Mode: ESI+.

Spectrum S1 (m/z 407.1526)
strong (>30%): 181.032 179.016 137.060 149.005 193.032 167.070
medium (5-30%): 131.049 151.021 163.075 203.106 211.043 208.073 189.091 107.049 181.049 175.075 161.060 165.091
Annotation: Formula candidates: C21H27O6S+, score 0.28. tR 9.7 min.

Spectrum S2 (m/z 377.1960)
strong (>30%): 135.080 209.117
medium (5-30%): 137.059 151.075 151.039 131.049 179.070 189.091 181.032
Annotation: [M+H]+ of C21H28O6, probably Bisphenol A bis(2,3-dihydroxypropyl) ether, CC(C)(c1ccc(OCC(O)CO)cc1)c1ccc(OCC(O)CO)cc1. Likely class: Benzene and substituted derivatives. Confidence 0.80. tR 9.7 min.
Fragment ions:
- 131.049 C9H7O+
- 135.080 C9H11O+
- 137.059 C8H9O2+
- 151.039 C8H7O3+
- 151.075 C9H11O2+
- 179.070 C10H11O3+
- 189.091 C12H13O2+
- 209.117 C12H17O3+ (piece *C(C)(C)c1ccc(OCC(O)CO)cc1)
Ranked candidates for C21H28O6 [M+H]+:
- Bisphenol A bis(2,3-dihydroxypropyl) ether, CC(C)(c1ccc(OCC(O)CO)cc1)c1ccc(OCC(O)CO)cc1 80%
- something else 20%

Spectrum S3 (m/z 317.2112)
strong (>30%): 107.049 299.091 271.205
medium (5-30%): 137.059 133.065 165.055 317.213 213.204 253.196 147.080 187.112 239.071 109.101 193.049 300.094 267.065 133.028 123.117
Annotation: C20H29O3+; most likely C20H28O3 as [M+H]+. No structure assigned. Confidence 0.85. tR 9.8 min.
Fragment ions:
- 107.049 C7H7O+
- 109.101 C8H13+
- 123.117 C9H15+
- 133.028 C8H5O2+
- 133.065 C9H9O+
- 137.059 C8H9O2+
- 147.080 C10H11O+
- 165.055 C9H9O3+
- 187.112 C13H15O+
- 253.196 C19H25+
- 271.205 C19H27O+
- 317.213 precursor

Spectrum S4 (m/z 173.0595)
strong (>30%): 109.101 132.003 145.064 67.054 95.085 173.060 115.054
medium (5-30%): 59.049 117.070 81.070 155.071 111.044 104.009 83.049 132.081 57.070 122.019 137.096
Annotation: Composition C11H9O2+; not identified further. tR 9.8 min.

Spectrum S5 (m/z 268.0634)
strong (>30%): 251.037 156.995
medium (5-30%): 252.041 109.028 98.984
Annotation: [M+NH4]+ of C12H10O4S, probably Bisphenol S, O=S(=O)(c1ccc(O)cc1)c1ccc(O)cc1. Likely class: Benzene and substituted derivatives. Confidence 0.75. tR 9.8 min.
Fragment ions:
- 109.028 C6H5O2+
- 156.995 C6H5O3S+ (piece *S(=O)(=O)c1ccc(O)cc1)
- 251.037 C12H11O4S+
Ranked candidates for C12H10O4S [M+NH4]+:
- Bisphenol S, O=S(=O)(c1ccc(O)cc1)c1ccc(O)cc1 75%
- something else 25%

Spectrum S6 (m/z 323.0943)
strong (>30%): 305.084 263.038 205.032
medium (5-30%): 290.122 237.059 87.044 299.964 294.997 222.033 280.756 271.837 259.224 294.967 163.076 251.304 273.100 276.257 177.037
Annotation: Formula candidates: C16H19O5S+, score 0.43. Precursor loses H2O to 305.084. Low-mass fragments fit 87.044 C4H7O2+. tR 9.8 min.

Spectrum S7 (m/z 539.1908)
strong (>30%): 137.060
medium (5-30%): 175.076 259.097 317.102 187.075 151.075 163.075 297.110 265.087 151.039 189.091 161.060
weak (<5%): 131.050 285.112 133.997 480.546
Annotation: Formula candidates: C29H31O10+, score 0.42. tR 9.8 min.

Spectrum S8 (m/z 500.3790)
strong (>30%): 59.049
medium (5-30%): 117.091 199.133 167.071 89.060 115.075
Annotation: [M+NH4]+ of C24H50O9; best candidate, uncertain: PPG (8), CC(O)COC(C)COC(C)COC(C)COC(C)COC(C)COC(C)COC(C)CO. Likely class: Organooxygen compounds. Confidence 0.69. tR 9.8 min.
Fragment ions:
- 59.049 C3H7O+
- 89.060 C4H9O2+
- 115.075 C6H11O2+
- 117.091 C6H13O2+
- 167.071 C9H11O3+
- 199.133 C11H19O3+
Ranked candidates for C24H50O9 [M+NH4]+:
- PPG (8), CC(O)COC(C)COC(C)COC(C)COC(C)COC(C)COC(C)COC(C)CO 69%
- CC(O)COC(C)COC(C)COC(C)COCC(C)OCC(C)OCC(C)OCC(C)O 6%
- something else 25%

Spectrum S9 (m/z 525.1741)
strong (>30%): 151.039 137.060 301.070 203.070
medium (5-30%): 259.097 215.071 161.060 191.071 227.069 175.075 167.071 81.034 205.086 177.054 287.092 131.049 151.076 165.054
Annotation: Formula candidates: C28H29O10+, score 0.23. tR 9.8 min.

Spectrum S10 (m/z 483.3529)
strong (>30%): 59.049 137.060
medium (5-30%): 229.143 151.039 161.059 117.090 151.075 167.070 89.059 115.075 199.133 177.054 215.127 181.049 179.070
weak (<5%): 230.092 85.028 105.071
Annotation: [M+H]+ of C24H50O9, probably PPG (8), CC(O)COC(C)COC(C)COC(C)COC(C)COC(C)COC(C)COC(C)CO. Likely class: Organooxygen compounds. Confidence 0.81. tR 9.9 min.
Fragment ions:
- 59.049 C3H7O+
- 85.028 C4H5O2+
- 89.059 C4H9O2+ (piece *COC(C)CO)
- 105.071 C8H9+
- 115.075 C6H11O2+
- 117.090 C6H13O2+
- 137.060 C8H9O2+
- 151.039 C8H7O3+
- 151.075 C9H11O2+
- 161.059 C10H9O2+
- 167.070 C9H11O3+
- 177.054 C10H9O3+
- 179.070 C10H11O3+
- 181.049 C9H9O4+
- 199.133 C11H19O3+
- 215.127 C11H19O4+
- 229.143 C12H21O4+
Ranked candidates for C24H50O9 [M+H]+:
- PPG (8), CC(O)COC(C)COC(C)COC(C)COC(C)COC(C)COC(C)COC(C)CO 81%
- CC(O)COC(C)COC(C)COC(C)COCC(C)OCC(C)OCC(C)OCC(C)O 3%
- something else 16%

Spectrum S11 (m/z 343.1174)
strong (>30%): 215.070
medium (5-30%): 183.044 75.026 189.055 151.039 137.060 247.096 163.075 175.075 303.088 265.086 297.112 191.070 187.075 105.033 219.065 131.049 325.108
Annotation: C19H19O6+; most likely C19H18O6 as [M+H]+. No structure assigned. Confidence 0.78. tR 9.9 min.
Fragment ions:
- 105.033 C7H5O+
- 131.049 C9H7O+
- 137.060 C8H9O2+
- 151.039 C8H7O3+
- 163.075 C10H11O2+
- 175.075 C11H11O2+
- 183.044 C12H7O2+
- 187.075 C12H11O2+
- 189.055 C11H9O3+
- 191.070 C11H11O3+
- 215.070 C13H11O3+
- 219.065 C12H11O4+
- 247.096 C14H15O4+
- 265.086 C17H13O3+
- 297.112 C18H17O4+
- 303.088 C16H15O6+
- 325.108 C19H17O5+

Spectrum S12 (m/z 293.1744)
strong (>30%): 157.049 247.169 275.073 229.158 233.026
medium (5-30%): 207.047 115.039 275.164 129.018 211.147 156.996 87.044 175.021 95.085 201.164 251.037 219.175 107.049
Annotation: C17H25O4+; most likely C17H24O4 as [M+H]+. No structure assigned. Confidence 0.84. tR 9.9 min.
Fragment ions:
- 87.044 C4H7O2+
- 95.085 C7H11+
- 107.049 C7H7O+
- 115.039 C5H7O3+
- 129.018 C5H5O4+
- 157.049 C7H9O4+
- 201.164 C15H21+
- 211.147 C16H19+
- 219.175 C15H23O+
- 229.158 C16H21O+
- 247.169 C16H23O2+
- 275.164 C17H23O3+
Ranked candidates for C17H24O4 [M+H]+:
- Aquilarabietic acid K, CC1(C(=O)O)CCCC2(C)C3CCC(=O)CC3C(=O)CC12 21%
- CC1(C(=O)O)CCCC2(C)C1CCC13OC1C(=O)CCC23 4%
- something else 75%

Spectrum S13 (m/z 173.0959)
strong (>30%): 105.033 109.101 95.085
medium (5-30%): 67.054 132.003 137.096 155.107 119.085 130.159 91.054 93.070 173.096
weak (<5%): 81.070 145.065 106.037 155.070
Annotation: Tentative composition C12H13O+. Confidence 0.81. tR 9.9 min.
Fragment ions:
- 67.054 C5H7+
- 81.070 C6H9+
- 91.054 C7H7+
- 93.070 C7H9+
- 105.033 C7H5O+
- 119.085 C9H11+
- 145.065 C10H9O+
- 173.096 precursor

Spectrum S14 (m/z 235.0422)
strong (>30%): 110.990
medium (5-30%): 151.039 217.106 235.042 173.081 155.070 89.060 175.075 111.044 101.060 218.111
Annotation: Tentative composition C12H11O3S+. Confidence 0.51. tR 10.1 min.
Fragment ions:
- 110.990 C5H3OS+
- 111.044 C6H7O2+
- 151.039 C8H7O3+
- 175.075 C11H11O2+
- 235.042 precursor

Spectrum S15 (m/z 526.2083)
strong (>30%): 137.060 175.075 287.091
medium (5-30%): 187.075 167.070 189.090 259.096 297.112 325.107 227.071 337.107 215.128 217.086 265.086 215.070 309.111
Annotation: Formula candidates: C28H32NO9+, score 0.12. tR 10.1 min.

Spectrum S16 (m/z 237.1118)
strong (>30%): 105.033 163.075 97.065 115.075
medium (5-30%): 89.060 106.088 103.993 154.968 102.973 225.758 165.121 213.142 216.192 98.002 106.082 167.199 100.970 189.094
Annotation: C13H17O4+; most likely C13H16O4 as [M+H]+. No structure assigned. Likely class: Benzene and substituted derivatives. Confidence 0.84. tR 10.2 min.
Fragment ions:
- 89.060 C4H9O2+
- 97.065 C6H9O+
- 105.033 C7H5O+
- 115.075 C6H11O2+
- 163.075 C10H11O2+
Ranked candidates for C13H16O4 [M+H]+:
- [(2S)-4-hydroxy-2-methyloxolan-2-yl]methyl benzoate, CC1(COC(=O)c2ccccc2)CC(O)CO1 6%
- CC(=O)COCC(C)OC(=O)c1ccccc1 (in silico) 5%
- 6-benzoyloxyhexanoic acid, O=C(O)CCCCCOC(=O)c1ccccc1 3%
- something else 86%

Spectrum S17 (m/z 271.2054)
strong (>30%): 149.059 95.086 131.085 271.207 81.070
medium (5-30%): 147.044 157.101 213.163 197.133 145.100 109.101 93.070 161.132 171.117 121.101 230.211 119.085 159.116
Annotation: Composition C19H27O+; not identified further. Confidence 0.99. tR 10.2 min.
Fragment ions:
- 81.070 C6H9+
- 93.070 C7H9+
- 95.086 C7H11+
- 109.101 C8H13+
- 119.085 C9H11+
- 121.101 C9H13+
- 131.085 C10H11+
- 145.100 C11H13+
- 157.101 C12H13+
- 159.116 C12H15+
- 161.132 C12H17+
- 171.117 C13H15+
- 197.133 C15H17+
- 213.163 C16H21+
- 271.207 precursor
Ranked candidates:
- androstanedione, CC12CCC3C(CCC4CC(=O)CCC43C)C1CCC2=O as [M+H-H2O]+ 11%
- CC12CCC3C(C=CC4=CCCCC43C)C1CCC2=O as [M+H]+ 9%
- CC12CCC(=O)CC1CCC1C3CC=C4CC43CCC12 as [M+H]+ (in silico) 3%
- something else 77%

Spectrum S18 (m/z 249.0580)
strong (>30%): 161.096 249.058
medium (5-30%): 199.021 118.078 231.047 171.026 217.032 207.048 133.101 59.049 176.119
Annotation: Formula candidates: C13H13O3S+, score 0.82. Assuming C13H13O3S+: assigned ions: 231.047 C13H11O2S+, 217.032 C12H9O2S+, 207.048 C11H11O2S+, 199.021 C12H7OS+, 171.026 C11H7S+, 161.096 C11H13O+, 133.101 C10H13+, 59.049 C3H7O+. Precursor loses H2O to 231.047. tR 10.2 min.

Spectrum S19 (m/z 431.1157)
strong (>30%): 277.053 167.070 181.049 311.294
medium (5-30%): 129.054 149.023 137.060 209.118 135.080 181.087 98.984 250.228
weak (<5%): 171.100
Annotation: Formula candidates: C16H24NaO12+, score 0.38; C18H23O12+, score 0.24; C22H23O7S+, score 0.10. tR 10.2 min.

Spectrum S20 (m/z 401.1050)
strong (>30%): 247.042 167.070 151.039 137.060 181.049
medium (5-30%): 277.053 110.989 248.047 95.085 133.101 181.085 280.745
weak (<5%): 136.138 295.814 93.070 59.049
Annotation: Formula candidates: C21H21O6S+, score 0.41; C17H21O11+, score 0.16. tR 10.3 min.

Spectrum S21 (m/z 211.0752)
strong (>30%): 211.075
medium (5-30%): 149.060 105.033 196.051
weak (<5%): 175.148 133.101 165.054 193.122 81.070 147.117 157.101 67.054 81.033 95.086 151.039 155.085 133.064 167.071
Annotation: C14H11O2+; most likely C14H10O2 as [M+H]+. No structure assigned. tR 10.3 min.

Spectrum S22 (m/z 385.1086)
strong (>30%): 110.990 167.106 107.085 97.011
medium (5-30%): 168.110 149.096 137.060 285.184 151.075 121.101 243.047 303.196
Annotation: Formula candidates: C21H21O5S+, score 0.14. Low-mass fragments fit 107.085 C8H11+. tR 10.3 min.

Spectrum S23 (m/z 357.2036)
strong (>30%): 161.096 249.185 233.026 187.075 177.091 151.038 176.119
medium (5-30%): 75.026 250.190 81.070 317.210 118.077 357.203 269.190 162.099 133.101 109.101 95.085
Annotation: C20H30NaO4+; most likely C20H30O4 as [M+Na]+. No structure assigned. Confidence 0.76. tR 10.3 min.
Fragment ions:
- 81.070 C6H9+
- 95.085 C7H11+
- 109.101 C8H13+
- 133.101 C10H13+
- 151.038 C8H7O3+
- 161.096 C11H13O+
- 177.091 C11H13O2+
- 187.075 C12H11O2+
- 357.203 precursor

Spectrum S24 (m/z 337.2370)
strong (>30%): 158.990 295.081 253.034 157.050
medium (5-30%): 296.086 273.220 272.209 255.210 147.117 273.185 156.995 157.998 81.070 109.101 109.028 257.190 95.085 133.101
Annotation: Tentative composition C20H33O4+. Some main peaks are unassigned, so the spectrum may be mixed. tR 10.4 min.

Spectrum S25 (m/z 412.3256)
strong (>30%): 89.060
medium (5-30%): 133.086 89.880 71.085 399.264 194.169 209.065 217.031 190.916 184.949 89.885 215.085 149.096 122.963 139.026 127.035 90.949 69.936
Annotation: Low-mass fragments fit 89.060 C4H9O2+, 71.085 C5H11+. Possible markers: 89.060 (polyethylene glycol unit). tR 10.4 min.

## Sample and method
Organisms in the study include: Bacteria, Fungi
Instrument: Q Exactive Plus
Material: wood shavings extract
Method: reverse phase LC-MS/MS, Q Exactive Plus
Extract: 50% methanol soak
Title: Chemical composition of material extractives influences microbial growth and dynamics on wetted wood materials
